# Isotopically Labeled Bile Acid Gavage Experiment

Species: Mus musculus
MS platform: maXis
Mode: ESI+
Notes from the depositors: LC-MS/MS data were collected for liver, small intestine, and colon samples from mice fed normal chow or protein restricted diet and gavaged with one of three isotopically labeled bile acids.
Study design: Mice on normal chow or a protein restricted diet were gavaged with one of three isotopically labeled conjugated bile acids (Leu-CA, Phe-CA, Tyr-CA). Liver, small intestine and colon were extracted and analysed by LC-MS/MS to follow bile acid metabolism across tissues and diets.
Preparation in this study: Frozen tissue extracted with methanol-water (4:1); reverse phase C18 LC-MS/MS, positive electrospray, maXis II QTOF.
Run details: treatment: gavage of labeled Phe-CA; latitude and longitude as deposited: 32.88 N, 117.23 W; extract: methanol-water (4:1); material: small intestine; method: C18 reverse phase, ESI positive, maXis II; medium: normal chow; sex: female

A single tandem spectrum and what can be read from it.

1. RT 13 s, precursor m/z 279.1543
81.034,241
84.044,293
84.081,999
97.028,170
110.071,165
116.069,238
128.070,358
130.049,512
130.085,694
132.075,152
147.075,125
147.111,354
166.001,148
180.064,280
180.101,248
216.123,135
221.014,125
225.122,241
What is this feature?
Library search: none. No confident formula. Precursor loses 3 H2O to 225.122, C5H8O4 to 147.111. Low-mass fragments fit 147.111 C6H15N2O2+, 147.075 C5H11N2O3+, 130.049 C5H8NO3+, 116.069 C5H10NO2+, 97.028 C5H5O2+, 84.081 C5H10N+, 84.044 C4H6NO+, 81.034 C5H5O+.
